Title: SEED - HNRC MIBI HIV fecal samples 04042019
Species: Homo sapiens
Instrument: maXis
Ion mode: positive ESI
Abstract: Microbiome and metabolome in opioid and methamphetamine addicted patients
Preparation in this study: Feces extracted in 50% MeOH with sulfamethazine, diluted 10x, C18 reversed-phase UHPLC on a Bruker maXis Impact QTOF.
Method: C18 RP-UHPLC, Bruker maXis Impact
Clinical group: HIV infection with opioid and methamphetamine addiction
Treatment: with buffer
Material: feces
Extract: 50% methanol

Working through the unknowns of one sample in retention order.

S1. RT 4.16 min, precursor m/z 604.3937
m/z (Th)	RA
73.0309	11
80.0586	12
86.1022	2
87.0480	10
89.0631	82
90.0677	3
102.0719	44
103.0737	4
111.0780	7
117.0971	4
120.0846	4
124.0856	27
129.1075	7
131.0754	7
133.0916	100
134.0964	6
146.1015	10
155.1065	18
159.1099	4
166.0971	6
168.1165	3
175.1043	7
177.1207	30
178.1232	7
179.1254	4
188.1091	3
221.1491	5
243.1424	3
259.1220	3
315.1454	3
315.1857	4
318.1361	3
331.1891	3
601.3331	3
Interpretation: Small ions: 166.0971 C8H12N3O+, 155.1065 C9H15O2+. Formula: undetermined. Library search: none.

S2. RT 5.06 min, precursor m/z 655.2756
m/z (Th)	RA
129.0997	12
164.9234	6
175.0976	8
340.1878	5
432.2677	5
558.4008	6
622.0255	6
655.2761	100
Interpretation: Tentative composition C34H40N4NaO8+. This ion alone may not settle the call.

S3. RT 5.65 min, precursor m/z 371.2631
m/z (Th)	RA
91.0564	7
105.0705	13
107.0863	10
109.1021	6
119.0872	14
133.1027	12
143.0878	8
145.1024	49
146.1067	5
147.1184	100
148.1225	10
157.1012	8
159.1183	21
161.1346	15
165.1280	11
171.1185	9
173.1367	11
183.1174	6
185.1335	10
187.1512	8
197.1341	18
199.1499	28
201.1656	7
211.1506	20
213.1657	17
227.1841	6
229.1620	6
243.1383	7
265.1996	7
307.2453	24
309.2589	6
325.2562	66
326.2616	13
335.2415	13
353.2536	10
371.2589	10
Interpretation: Precursor loses 2 H2O to 335.2415, CH2O2 to 325.2562, CH2O2 + H2O to 307.2453. Small ions: 157.1012 C12H13+. Formula: undetermined. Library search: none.

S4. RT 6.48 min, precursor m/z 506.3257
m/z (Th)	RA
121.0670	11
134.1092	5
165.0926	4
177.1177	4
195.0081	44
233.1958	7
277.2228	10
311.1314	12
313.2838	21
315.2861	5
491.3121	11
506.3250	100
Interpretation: Tentative composition C30H45NNaO4+. This ion alone may not settle the call.

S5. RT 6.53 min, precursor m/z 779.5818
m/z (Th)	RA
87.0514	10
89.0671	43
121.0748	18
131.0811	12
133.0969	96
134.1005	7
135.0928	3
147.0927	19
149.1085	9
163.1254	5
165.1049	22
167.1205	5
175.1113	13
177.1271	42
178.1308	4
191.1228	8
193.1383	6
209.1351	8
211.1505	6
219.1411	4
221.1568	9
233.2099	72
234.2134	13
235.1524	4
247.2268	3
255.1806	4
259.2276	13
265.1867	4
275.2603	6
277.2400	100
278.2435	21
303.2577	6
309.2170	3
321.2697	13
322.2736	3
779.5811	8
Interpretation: Small ions: 133.0969 C5H13N2O2+, 131.0811 C5H11N2O2+. Formula: undetermined. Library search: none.

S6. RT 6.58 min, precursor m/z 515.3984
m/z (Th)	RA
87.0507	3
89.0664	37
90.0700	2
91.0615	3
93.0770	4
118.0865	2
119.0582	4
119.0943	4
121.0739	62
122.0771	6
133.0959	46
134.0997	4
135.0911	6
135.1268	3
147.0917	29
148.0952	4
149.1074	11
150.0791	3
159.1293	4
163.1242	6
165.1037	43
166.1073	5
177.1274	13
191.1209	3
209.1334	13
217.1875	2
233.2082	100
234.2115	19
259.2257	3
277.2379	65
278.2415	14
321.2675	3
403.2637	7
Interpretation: Small ions: 149.1074 C9H13N2+, 147.0917 C9H11N2+, 135.0911 C8H11N2+. Formula: undetermined. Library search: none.

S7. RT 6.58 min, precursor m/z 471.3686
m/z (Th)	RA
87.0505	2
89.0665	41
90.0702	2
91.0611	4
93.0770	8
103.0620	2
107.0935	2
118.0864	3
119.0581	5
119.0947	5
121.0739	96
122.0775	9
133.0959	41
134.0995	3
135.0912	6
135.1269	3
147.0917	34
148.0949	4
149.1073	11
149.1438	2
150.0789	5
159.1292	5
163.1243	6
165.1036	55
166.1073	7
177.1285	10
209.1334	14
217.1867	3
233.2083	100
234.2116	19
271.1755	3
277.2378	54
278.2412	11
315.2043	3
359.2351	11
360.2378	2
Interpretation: Small ions: 149.1073 C9H13N2+, 147.0917 C9H11N2+, 135.0912 C8H11N2+. Formula: undetermined. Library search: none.

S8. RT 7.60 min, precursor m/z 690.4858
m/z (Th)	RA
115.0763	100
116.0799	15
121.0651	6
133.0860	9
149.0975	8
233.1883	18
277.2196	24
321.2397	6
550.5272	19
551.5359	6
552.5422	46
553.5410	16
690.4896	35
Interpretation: Small ions: 133.0860 C6H13O3+, 121.0651 C8H9O+. Formula: undetermined. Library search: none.

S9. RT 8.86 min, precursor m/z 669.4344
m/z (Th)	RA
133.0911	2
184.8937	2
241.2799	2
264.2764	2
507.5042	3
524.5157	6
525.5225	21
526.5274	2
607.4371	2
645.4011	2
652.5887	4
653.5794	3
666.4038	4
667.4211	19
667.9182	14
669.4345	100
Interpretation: Tentative composition C38H62NaO8+.
